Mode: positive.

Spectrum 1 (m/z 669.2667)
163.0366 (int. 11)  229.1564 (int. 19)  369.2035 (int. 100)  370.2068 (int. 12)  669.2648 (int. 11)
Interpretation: [M+H]+ of C33H35F7N4O3; best candidate, uncertain: Elinzanetant, Cc1cc(F)ccc1-c1cc(N2CC3COCCN3CC2CO)ncc1N(C)C(=O)C(C)(C)c1cc(C(F)(F)F)cc(C(F)(F)F)c1. Likely class: Benzene and substituted derivatives. Observed at 7.3 min.
Peaks: 163.0366: C7H6F3O+; 669.2648: C33H36F7N4O3+ (precursor)
Candidates for C33H35F7N4O3 [M+H]+, with the chance of each: Elinzanetant, Cc1cc(F)ccc1-c1cc(N2CC3COCCN3CC2CO)ncc1N(C)C(=O)C(C)(C)c1cc(C(F)(F)F)cc(C(F)(F)F)c1, p=53%; Cc1ccc(F)cc1-c1cc(N2CC3COCCN3CC2CO)ncc1N(C)C(=O)C(C)(C)c1cc(C(F)(F)F)cc(C(F)(F)F)c1, p=3%; something else, p=44%

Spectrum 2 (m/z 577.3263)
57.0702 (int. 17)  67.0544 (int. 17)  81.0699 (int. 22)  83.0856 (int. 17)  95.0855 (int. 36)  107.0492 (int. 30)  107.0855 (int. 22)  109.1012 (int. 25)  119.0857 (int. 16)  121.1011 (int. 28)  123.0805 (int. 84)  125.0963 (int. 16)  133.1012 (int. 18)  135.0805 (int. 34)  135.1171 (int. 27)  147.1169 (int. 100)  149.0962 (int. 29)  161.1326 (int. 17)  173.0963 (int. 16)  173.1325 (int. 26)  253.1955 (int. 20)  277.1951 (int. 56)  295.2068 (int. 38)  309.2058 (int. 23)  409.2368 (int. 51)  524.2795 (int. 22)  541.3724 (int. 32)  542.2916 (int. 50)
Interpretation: Small ions: 173.1325 C13H17+, 161.1326 C12H17+, 149.0962 C10H13O+, 147.1169 C11H15+, 135.1171 C10H15+, 135.0805 C9H11O+, 133.1012 C10H13+, 125.0963 C8H13O+, 123.0805 C8H11O+, 121.1011 C9H13+, 119.0857 C9H11+, 109.1012 C8H13+, 107.0855 C8H11+, 107.0492 C7H7O+, 95.0855 C7H11+, 83.0856 C6H11+, 81.0699 C6H9+, 67.0544 C5H7+, 57.0702 C4H9+. No confident formula. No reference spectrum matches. Observed at 7.3 min.

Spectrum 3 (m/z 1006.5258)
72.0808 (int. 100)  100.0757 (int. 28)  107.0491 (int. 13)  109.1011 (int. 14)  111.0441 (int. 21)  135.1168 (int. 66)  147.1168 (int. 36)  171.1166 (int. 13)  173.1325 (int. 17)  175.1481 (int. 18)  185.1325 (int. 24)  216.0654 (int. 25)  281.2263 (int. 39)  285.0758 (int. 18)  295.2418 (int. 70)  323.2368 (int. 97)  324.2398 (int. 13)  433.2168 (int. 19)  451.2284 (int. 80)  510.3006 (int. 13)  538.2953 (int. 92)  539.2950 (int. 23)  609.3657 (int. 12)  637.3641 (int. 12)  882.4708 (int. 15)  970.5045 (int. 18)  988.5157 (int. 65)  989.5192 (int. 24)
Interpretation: Mass differences fit H2O to 988.5157, 2 H2O to 970.5045. Small ions: 173.1325 C13H17+, 171.1166 C13H15+, 147.1168 C11H15+, 135.1168 C10H15+, 111.0441 C6H7O2+, 109.1011 C8H13+, 107.0491 C7H7O+, 100.0757 C5H10NO+, 72.0808 C4H10N+. No confident formula. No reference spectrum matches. Observed at 7.1 min.

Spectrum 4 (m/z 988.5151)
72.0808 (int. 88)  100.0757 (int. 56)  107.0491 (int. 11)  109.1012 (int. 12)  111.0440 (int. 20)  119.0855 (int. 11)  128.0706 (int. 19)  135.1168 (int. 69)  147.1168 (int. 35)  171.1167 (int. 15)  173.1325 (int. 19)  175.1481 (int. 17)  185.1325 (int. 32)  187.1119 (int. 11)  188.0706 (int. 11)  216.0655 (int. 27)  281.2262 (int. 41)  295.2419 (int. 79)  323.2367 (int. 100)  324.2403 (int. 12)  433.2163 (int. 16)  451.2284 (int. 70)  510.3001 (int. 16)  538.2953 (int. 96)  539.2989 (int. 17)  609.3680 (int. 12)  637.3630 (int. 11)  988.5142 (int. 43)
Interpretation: Small ions: 173.1325 C13H17+, 171.1167 C13H15+, 147.1168 C11H15+, 135.1168 C10H15+, 128.0706 C6H10NO2+, 119.0855 C9H11+, 111.0440 C6H7O2+, 109.1012 C8H13+, 107.0491 C7H7O+, 100.0757 C5H10NO+, 72.0808 C4H10N+. No confident formula. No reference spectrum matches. Observed at 7.2 min.

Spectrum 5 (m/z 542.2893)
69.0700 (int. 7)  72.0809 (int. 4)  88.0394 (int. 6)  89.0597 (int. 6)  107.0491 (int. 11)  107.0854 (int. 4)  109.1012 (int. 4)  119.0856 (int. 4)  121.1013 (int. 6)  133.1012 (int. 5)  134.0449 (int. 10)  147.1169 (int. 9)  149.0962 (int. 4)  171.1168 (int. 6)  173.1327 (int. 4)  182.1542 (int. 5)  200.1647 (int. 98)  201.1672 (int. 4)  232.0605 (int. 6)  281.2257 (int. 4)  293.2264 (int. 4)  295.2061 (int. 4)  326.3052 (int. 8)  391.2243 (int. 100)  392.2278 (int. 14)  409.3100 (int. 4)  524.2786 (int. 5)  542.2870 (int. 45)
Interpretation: Small ions: 171.1168 C13H15+, 147.1169 C11H15+, 121.1013 C9H13+, 107.0491 C7H7O+, 89.0597 C4H9O2+, 88.0394 C3H6NO2+, 69.0700 C5H9+. Formula candidates: C27H45NO8P+ (score 0.24, explains 100%). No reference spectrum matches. Observed at 6.9 min.

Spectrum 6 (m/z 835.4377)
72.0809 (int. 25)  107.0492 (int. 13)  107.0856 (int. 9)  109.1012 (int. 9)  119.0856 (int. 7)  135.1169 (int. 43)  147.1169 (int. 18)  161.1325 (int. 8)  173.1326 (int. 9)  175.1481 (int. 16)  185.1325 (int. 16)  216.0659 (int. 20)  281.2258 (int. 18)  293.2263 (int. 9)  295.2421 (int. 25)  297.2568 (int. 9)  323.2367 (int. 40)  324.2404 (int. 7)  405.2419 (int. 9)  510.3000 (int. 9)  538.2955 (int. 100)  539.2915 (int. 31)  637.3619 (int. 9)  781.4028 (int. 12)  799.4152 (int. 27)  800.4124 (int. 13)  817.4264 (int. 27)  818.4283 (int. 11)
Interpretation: Mass differences fit H2O to 817.4264, 2 H2O to 799.4152. Small ions: 173.1326 C13H17+, 161.1325 C12H17+, 147.1169 C11H15+, 135.1169 C10H15+, 119.0856 C9H11+, 109.1012 C8H13+, 107.0856 C8H11+, 107.0492 C7H7O+, 72.0809 C4H10N+. No confident formula. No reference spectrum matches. Observed at 7.0 min.

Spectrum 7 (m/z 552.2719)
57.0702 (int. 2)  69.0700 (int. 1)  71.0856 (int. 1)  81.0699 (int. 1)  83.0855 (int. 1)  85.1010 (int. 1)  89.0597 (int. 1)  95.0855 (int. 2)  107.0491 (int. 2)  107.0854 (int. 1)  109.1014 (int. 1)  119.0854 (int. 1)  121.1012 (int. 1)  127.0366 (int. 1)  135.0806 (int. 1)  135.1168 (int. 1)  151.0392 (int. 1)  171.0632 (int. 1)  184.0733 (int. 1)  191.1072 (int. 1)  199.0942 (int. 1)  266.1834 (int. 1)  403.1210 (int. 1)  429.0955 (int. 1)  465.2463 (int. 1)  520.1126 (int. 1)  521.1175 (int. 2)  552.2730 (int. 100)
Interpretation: Small ions: 135.1168 C10H15+, 135.0806 C9H11O+, 121.1012 C9H13+, 119.0854 C9H11+, 109.1014 C8H13+, 107.0854 C8H11+, 107.0491 C7H7O+, 95.0855 C7H11+, 89.0597 C4H9O2+, 85.1010 C6H13+, 83.0855 C6H11+, 81.0699 C6H9+, 71.0856 C5H11+, 69.0700 C5H9+, 57.0702 C4H9+. Often a marker: 89.0597 (polyethylene glycol unit); isomers are possible. No confident formula. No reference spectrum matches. Observed at 7.2 min.

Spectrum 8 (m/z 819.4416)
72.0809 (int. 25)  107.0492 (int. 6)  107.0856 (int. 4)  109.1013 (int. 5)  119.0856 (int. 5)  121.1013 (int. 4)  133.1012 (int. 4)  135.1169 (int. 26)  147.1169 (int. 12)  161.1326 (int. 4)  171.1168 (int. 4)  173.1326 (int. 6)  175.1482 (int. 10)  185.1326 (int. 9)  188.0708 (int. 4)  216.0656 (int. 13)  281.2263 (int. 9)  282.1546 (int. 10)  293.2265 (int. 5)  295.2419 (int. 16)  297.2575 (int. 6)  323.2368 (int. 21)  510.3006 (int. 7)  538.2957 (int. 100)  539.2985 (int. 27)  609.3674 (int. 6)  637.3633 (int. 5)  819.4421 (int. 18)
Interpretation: Small ions: 173.1326 C13H17+, 147.1169 C11H15+, 135.1169 C10H15+, 119.0856 C9H11+, 109.1013 C8H13+, 107.0492 C7H7O+, 72.0809 C4H10N+. No confident formula. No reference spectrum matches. Observed at 6.9 min.

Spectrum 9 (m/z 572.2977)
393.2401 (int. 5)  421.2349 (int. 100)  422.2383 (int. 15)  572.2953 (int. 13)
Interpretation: Formula candidates: C28H47NO9P+ (score 0.76, explains 100%). If right, neutral C28H46NO9P, [M+H]+. Under C28H47NO9P+: main product ions: 421.2349 C20H38O7P+, 393.2401 C19H38O6P+. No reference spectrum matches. Observed at 6.8 min.

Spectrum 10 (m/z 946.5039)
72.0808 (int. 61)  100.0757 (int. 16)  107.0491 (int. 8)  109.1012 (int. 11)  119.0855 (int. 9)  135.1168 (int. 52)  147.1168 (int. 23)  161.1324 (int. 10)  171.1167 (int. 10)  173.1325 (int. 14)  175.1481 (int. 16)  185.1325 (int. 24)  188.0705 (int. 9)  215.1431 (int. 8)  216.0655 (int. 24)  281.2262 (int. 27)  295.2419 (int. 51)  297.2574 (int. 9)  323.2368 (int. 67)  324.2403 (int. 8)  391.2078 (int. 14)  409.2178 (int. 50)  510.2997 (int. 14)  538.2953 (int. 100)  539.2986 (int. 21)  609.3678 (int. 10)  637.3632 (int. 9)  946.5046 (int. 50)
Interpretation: Small ions: 173.1325 C13H17+, 171.1167 C13H15+, 161.1324 C12H17+, 147.1168 C11H15+, 135.1168 C10H15+, 119.0855 C9H11+, 109.1012 C8H13+, 107.0491 C7H7O+, 100.0757 C5H10NO+, 72.0808 C4H10N+. No confident formula. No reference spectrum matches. Observed at 7.3 min.

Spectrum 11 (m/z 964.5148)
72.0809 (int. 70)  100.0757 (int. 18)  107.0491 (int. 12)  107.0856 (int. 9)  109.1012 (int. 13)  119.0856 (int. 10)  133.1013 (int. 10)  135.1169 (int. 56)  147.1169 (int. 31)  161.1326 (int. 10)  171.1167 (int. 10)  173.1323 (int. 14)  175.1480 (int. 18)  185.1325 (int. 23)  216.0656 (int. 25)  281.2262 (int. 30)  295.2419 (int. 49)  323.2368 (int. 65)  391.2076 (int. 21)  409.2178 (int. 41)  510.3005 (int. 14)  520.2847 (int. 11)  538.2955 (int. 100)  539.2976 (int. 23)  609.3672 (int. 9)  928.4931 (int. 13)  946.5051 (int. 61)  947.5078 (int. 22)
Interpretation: Mass differences fit H2O to 946.5051, 2 H2O to 928.4931. Small ions: 173.1323 C13H17+, 171.1167 C13H15+, 161.1326 C12H17+, 147.1169 C11H15+, 135.1169 C10H15+, 133.1013 C10H13+, 119.0856 C9H11+, 109.1012 C8H13+, 107.0856 C8H11+, 107.0491 C7H7O+, 100.0757 C5H10NO+, 72.0809 C4H10N+. No confident formula. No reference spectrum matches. Observed at 7.2 min.

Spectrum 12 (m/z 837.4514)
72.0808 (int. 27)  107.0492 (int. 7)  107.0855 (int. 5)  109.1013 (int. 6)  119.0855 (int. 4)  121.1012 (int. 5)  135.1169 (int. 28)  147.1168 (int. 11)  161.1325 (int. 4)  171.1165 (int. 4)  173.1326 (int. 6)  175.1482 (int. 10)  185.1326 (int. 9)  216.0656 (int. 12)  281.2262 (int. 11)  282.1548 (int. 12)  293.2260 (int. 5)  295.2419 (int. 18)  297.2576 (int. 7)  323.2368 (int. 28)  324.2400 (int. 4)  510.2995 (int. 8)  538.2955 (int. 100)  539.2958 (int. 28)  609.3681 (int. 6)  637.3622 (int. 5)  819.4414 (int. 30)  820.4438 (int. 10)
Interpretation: Mass differences fit H2O to 819.4414. Small ions: 173.1326 C13H17+, 147.1168 C11H15+, 135.1169 C10H15+, 109.1013 C8H13+, 107.0492 C7H7O+, 72.0808 C4H10N+. No confident formula. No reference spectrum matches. Observed at 6.9 min.

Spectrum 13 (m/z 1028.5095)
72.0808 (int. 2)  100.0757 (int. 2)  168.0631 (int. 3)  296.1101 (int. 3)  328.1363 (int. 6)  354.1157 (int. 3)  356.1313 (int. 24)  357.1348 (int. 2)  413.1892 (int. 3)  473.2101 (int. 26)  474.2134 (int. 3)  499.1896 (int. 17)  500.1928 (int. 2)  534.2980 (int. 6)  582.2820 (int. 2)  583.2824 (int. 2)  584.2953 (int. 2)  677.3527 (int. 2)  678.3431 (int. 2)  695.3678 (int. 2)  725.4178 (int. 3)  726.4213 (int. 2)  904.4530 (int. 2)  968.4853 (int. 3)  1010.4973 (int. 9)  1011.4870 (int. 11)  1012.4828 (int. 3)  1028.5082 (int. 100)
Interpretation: Mass differences fit H2O to 1010.4973. Small ions: 100.0757 C5H10NO+, 72.0808 C4H10N+. No confident formula. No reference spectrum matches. Observed at 7.2 min.

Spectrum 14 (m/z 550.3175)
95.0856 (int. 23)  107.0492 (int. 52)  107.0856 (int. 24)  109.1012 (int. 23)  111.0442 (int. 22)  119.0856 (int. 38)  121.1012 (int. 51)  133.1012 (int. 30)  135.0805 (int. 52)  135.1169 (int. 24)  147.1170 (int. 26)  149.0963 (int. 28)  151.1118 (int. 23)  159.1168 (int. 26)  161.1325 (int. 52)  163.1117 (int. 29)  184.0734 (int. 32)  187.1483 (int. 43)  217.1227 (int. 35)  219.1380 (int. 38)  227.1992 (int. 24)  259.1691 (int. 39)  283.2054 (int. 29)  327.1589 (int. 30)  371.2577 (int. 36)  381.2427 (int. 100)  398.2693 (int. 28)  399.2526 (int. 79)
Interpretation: Small ions: 163.1117 C11H15O+, 161.1325 C12H17+, 159.1168 C12H15+, 151.1118 C10H15O+, 149.0963 C10H13O+, 147.1170 C11H15+, 135.1169 C10H15+, 135.0805 C9H11O+, 133.1012 C10H13+, 121.1012 C9H13+, 119.0856 C9H11+, 111.0442 C6H7O2+, 109.1012 C8H13+, 107.0856 C8H11+, 107.0492 C7H7O+, 95.0856 C7H11+. Formula candidates: C33H44NO6+ (score 0.22, explains 100%). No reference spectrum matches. Observed at 6.8 min.

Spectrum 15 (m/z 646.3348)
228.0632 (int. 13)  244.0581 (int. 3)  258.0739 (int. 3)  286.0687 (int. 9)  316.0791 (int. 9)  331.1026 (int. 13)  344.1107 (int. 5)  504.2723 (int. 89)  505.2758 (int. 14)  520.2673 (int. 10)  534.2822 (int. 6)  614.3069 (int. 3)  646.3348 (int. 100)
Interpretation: No confident formula. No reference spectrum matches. Observed at 6.8 min.

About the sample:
Source: Alternaria
Instrument: Q Exactive
Study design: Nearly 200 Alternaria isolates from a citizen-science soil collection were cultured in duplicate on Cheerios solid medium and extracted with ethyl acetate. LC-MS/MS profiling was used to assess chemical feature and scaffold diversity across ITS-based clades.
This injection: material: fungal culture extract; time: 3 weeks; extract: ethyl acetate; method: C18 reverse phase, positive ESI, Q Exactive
Data set: Chemical and Genetic Fungal Diversity
Accession: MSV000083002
